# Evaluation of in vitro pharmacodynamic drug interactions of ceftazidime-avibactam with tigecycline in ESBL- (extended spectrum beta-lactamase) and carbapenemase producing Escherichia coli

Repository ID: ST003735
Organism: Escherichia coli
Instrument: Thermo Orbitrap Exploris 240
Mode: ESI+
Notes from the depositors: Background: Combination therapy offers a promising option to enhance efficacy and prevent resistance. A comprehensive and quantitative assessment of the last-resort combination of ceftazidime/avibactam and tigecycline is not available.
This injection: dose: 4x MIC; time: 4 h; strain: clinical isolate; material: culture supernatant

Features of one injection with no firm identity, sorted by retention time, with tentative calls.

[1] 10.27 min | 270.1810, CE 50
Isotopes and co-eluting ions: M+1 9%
mz=84.081 rel_int=73 id=C5H10N+; mz=86.097 rel_int=62 id=C5H12N+; mz=110.071 rel_int=46 id=C5H8N3+; mz=111.075 rel_int=52; mz=112.076 rel_int=100 id=C6H10NO+; mz=156.077 rel_int=50 id=C6H10N3O2+; mz=219.233 rel_int=32; mz=225.160 rel_int=58 id=C12H21N2O2+; mz=234.855 rel_int=32
Annotation: Ion formula probably C13H24N3O3+. Estimated probability 0.55.

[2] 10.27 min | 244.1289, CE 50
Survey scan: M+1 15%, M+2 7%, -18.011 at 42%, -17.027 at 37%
mz=70.065 rel_int=100 id=C4H8N+; mz=84.081 rel_int=13 id=C5H10N+; mz=128.962 rel_int=10; mz=130.051 rel_int=11 id=C5H8NO3+
Annotation: Ion formula probably C10H18N3O4+. Class: Carboxylic acids and derivatives. Estimated probability 0.85.
Structure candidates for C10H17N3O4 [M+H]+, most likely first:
- Prolyl-Gamma-glutamate, NC(CCC(=O)NC(=O)C1CCCN1)C(=O)O, p=0.09
- Pro-Gln, NC(=O)CCC(NC(=O)C1CCCN1)C(=O)O, p=0.04
- not listed, p=0.87

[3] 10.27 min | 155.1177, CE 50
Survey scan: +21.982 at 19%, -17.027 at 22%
mz=41.209 rel_int=41; mz=58.911 rel_int=38; mz=60.194 rel_int=42; mz=78.797 rel_int=40; mz=84.081 rel_int=71 id=C5H10N+; mz=86.096 rel_int=100 id=C5H12N+
Annotation: Likely formula C8H14N2O ([M+H]+, ion C8H15N2O+). Estimated probability 0.75.

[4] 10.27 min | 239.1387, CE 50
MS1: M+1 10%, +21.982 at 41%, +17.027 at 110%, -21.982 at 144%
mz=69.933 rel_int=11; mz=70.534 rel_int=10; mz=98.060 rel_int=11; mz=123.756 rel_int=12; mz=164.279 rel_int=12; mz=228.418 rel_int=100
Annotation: Ion formula probably C12H19N2O3+. A better scan would help confirm this. Much of the strong signal is not assigned to this ion.

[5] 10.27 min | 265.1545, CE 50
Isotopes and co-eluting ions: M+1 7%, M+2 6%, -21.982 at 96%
mz=54.935 rel_int=20; mz=56.078 rel_int=22; mz=72.081 rel_int=41 id=C4H10N+; mz=120.081 rel_int=100 id=C8H10N+; mz=190.118 rel_int=19
Annotation: Likely Phenylalanylvaline, CC(C)C(NC(=O)C(N)Cc1ccccc1)C(=O)O or a close isomer (C14H20N2O3, [M+H]+). Class: Carboxylic acids and derivatives. Estimated probability 0.72.
Structure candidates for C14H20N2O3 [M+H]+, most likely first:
- Phenylalanylvaline, CC(C)C(NC(=O)C(N)Cc1ccccc1)C(=O)O, p=0.09
- Valylphenylalanine, CC(C)C(N)C(=O)NC(Cc1ccccc1)C(=O)O, p=0.04
- not listed, p=0.87

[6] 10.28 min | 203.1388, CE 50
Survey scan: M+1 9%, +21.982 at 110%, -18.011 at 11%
mz=72.815 rel_int=43; mz=86.096 rel_int=100 id=C5H12N+; mz=124.806 rel_int=39
Annotation: Likely formula C9H18N2O3 ([M+H]+, ion C9H19N2O3+). Class: Carboxylic acids and derivatives. A better scan would help confirm this. Estimated probability 0.92.
Structure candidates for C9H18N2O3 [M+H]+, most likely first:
- Ala-Leu, CC(C)CC(NC(=O)C(C)N)C(=O)O, p=0.48
- Ala-Ile, CCC(C)C(NC(=O)C(C)N)C(=O)O, p=0.09
- not listed, p=0.43

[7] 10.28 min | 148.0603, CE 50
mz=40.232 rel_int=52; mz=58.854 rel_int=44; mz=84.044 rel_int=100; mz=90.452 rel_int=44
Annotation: Composition C5H10NO4+; not identified further. A better scan would help confirm this. Much of the strong signal is not assigned to this ion. The spectrum may be mixed.

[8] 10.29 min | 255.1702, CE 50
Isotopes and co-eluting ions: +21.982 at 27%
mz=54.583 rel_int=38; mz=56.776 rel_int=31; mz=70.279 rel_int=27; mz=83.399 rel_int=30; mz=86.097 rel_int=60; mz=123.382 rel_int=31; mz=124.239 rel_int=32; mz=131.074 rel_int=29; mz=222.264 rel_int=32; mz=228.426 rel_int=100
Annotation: Ion formula probably C13H23N2O3+. A better scan would help confirm this. Much of the strong signal is not assigned to this ion.

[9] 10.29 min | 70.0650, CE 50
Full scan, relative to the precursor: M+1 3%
mz=41.039 rel_int=1 id=C3H5+; mz=43.054 rel_int=1 id=C3H7+; mz=70.065 rel_int=100 id=C4H8N+ precursor
Annotation: Composition C4H8N+; not identified further. Estimated probability 0.98.

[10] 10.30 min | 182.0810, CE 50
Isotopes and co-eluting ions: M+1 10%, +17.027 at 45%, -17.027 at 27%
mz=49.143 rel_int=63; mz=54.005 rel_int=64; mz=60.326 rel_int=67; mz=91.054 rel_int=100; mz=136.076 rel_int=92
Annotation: Likely formula C9H11NO3 ([M+H]+, ion C9H12NO3+). Much of the strong signal is not assigned to this ion.

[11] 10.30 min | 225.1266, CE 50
mz=58.065 rel_int=100 id=C3H8N+; mz=65.018 rel_int=48; mz=84.044 rel_int=76 id=C4H6NO+; mz=86.097 rel_int=70 id=C5H12N+; mz=98.060 rel_int=49 id=C5H8NO+; mz=111.055 rel_int=38 id=C5H7N2O+; mz=161.999 rel_int=32; mz=168.070 rel_int=60 id=C5H14NO3S+; mz=197.128 rel_int=34; mz=225.125 rel_int=36 id=C8H21N2O3S+ precursor
Annotation: Ion formula probably C8H21N2O3S+. This spectrum alone may not be enough to confirm it. Estimated probability 0.84. The spectrum may be mixed.
Structure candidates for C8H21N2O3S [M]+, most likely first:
- 3-aminopropyl-dimethyl-(3-sulfopropyl)azanium, C[N+](C)(CCCN)CCCS(=O)(=O)O, p=0.30
- not listed, p=0.70

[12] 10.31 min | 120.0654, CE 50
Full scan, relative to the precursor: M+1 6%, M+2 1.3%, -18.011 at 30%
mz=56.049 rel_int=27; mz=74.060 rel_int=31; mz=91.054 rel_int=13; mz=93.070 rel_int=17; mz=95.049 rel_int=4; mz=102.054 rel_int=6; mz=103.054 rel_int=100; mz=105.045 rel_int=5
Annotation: Composition C4H10NO3+; not identified further.

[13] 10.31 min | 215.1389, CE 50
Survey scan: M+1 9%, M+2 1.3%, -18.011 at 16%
mz=70.065 rel_int=100 id=C4H8N+
Annotation: Likely H-Pro-Val-OH, CC(C)C(NC(=O)C1CCCN1)C(=O)O or a close isomer (C10H18N2O3, [M+H]+). Class: Carboxylic acids and derivatives. Estimated probability 0.78.
Structure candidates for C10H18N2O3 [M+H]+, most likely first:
- H-Pro-Val-OH, CC(C)C(NC(=O)C1CCCN1)C(=O)O, p=0.78
- not listed, p=0.22

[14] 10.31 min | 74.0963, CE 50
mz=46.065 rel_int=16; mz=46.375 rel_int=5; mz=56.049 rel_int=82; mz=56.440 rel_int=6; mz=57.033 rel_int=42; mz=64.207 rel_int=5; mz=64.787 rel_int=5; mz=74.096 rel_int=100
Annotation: Likely formula C4H11N ([M+H]+, ion C4H12N+). The spectrum may be mixed.

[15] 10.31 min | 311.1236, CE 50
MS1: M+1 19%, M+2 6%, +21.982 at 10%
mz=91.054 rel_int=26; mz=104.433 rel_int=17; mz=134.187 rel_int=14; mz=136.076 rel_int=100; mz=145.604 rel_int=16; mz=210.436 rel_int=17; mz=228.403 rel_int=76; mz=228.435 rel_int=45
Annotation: Ion formula probably C14H19N2O6+. Much of the strong signal is not assigned to this ion.

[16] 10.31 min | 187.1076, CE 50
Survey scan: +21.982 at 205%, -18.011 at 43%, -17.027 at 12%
mz=70.065 rel_int=100 id=C4H8N+; mz=71.019 rel_int=32; mz=76.026 rel_int=35; mz=94.972 rel_int=36; mz=117.125 rel_int=36
Annotation: Likely formula C8H14N2O3 ([M+H]+, ion C8H15N2O3+). Class: Carboxylic acids and derivatives. Estimated probability 0.73.
Structure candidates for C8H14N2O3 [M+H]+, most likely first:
- Alanyl-proline, CC(N)C(=O)N1CCCC1C(=O)O, p=0.25
- Methyl prolylglycinate, COC(=O)CNC(=O)C1CCCN1, p=0.04
- not listed, p=0.71

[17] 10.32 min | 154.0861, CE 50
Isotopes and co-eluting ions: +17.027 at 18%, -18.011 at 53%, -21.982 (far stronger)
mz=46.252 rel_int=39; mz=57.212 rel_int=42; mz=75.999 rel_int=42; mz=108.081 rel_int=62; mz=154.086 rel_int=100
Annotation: Composition C8H12NO2+; not identified further. A better scan would help confirm this.

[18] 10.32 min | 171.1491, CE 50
mz=46.065 rel_int=51 id=C2H8N+; mz=72.045 rel_int=100 id=C3H6NO+; mz=75.831 rel_int=43; mz=85.473 rel_int=54; mz=95.715 rel_int=44
Annotation: Likely formula C9H18N2O ([M+H]+, ion C9H19N2O+). A better scan would help confirm this. Estimated probability 0.83.

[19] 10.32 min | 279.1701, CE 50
mz=70.065 rel_int=100 id=C4H8N+; mz=120.081 rel_int=94 id=C8H10N+; mz=151.324 rel_int=68; mz=229.662 rel_int=72
Annotation: [M+H]+ of C15H22N2O3; a weak lead is H-Leu-Phe-OH, CC(C)CC(N)C(=O)NC(Cc1ccccc1)C(=O)O or something close to it. Class: Carboxylic acids and derivatives. A better scan would help confirm this. Estimated probability 0.69. The spectrum may be mixed.
Structure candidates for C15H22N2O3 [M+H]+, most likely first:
- H-Leu-Phe-OH, CC(C)CC(N)C(=O)NC(Cc1ccccc1)C(=O)O, p=0.47
- H-Ile-Phe, CCC(C)C(N)C(=O)NC(Cc1ccccc1)C(=O)O, p=0.06
- not listed, p=0.47

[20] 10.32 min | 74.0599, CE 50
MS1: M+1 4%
mz=46.065 rel_int=14 id=C2H8N+; mz=48.807 rel_int=5; mz=56.049 rel_int=75 id=C3H6N+; mz=57.033 rel_int=41 id=C3H5O+; mz=67.620 rel_int=5; mz=74.060 rel_int=100 id=C3H8NO+ precursor
Annotation: Likely formula C3H7NO ([M+H]+, ion C3H8NO+). Estimated probability 0.89.
Structure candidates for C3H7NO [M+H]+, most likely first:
- Aminoacetone, CC(=O)CN, p=0.39
- Propanamide, CCC(N)=O, p=0.09
- 2-aminoprop-2-en-1-ol, C=C(N)CO, p=0.03
- not listed, p=0.49

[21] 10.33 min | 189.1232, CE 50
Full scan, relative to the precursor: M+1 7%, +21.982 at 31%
mz=44.049 rel_int=60 id=C2H6N+; mz=86.096 rel_int=100 id=C5H12N+; mz=124.291 rel_int=48; mz=144.087 rel_int=62
Annotation: Likely formula C8H16N2O3 ([M+H]+, ion C8H17N2O3+). Class: Carboxylic acids and derivatives. Estimated probability 0.73.

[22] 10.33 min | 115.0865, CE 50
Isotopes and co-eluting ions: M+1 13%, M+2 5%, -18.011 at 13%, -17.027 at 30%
mz=70.065 rel_int=100 id=C4H8N+; mz=115.087 rel_int=8 id=C5H11N2O+ precursor
Annotation: Likely formula C5H10N2O ([M+H]+, ion C5H11N2O+). Class: Carboxylic acids and derivatives. A better scan would help confirm this. Estimated probability 0.79.
Structure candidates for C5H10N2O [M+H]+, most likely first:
- prolinamide, NC(=O)C1CCCN1, p=0.29
- 3-aminopiperidin-2-one, NC1CCCNC1=O, p=0.03
- not listed, p=0.68

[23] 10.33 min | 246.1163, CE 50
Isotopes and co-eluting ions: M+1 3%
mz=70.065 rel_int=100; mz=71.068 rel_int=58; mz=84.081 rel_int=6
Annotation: Likely formula C10H16N2O5 ([M+H]+, ion C10H17N2O5+). Class: Carboxylic acids and derivatives. What was isolated is the M+1 isotope of that ion. Estimated probability 0.74.

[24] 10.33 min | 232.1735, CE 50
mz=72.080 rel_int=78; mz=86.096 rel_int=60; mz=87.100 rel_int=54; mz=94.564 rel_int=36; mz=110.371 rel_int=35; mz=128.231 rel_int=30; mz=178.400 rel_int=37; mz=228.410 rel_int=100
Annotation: Composition C11H23N2O3+; not identified further. What was isolated is the M+1 isotope of that ion.

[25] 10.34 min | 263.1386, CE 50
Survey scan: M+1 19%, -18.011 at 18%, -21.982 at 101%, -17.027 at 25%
mz=51.415 rel_int=6; mz=53.111 rel_int=6; mz=70.065 rel_int=100 id=C4H8N+; mz=70.975 rel_int=7; mz=118.910 rel_int=6; mz=167.788 rel_int=7; mz=228.406 rel_int=14
Annotation: Ion formula probably C14H19N2O3+. Estimated probability 0.64.
Structure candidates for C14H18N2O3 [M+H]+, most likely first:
- Prolylyphenylalanine, O=C(O)C(Cc1ccccc1)NC(=O)C1CCCN1, p=0.16
- not listed, p=0.84

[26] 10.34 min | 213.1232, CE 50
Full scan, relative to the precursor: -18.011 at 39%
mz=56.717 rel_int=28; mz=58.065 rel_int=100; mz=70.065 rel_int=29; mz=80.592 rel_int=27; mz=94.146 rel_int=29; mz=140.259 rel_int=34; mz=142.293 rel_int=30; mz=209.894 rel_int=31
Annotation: Ion formula probably C10H17N2O3+. Much of the strong signal is not assigned to this ion.

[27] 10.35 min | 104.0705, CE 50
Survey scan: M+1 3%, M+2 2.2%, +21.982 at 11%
mz=56.049 rel_int=100 id=C3H6N+; mz=58.065 rel_int=25 id=C3H8N+; mz=61.011 rel_int=100; mz=87.044 rel_int=9 id=C4H7O2+; mz=97.034 rel_int=6; mz=104.070 rel_int=10 id=C4H10NO2+ precursor
Annotation: Likely formula C4H9NO2 ([M+H]+, ion C4H10NO2+). Estimated probability 0.86.
Structure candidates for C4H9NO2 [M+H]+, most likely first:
- (3-aminooxetan-3-yl)methanol, NC1(CO)COC1, p=0.11
- not listed, p=0.89

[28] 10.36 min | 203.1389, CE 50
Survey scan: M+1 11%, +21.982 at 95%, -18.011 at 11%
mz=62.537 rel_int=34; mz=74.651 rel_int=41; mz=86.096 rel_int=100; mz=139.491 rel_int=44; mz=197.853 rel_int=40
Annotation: Composition C9H19N2O3+; not identified further. A better scan would help confirm this. Much of the strong signal is not assigned to this ion.

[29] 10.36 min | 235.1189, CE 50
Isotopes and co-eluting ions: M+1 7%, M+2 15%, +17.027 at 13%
mz=70.065 rel_int=32 id=C4H8N+; mz=72.058 rel_int=13; mz=74.975 rel_int=13; mz=75.899 rel_int=13; mz=110.071 rel_int=100 id=C5H8N3+; mz=111.988 rel_int=16; mz=166.961 rel_int=13; mz=235.118 rel_int=77 id=C11H15N4O2+ precursor
Annotation: Tentatively Cyclo(his-pro), O=C1C(Cc2cnc[nH]2)N=C(O)C2CCCN12 (C11H14N4O2, [M+H]+). Class: Carboxylic acids and derivatives. Estimated probability 0.56.
Structure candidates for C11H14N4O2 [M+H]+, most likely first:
- Cyclo(his-pro), O=C1C(Cc2cnc[nH]2)N=C(O)C2CCCN12, p=0.56
- not listed, p=0.44
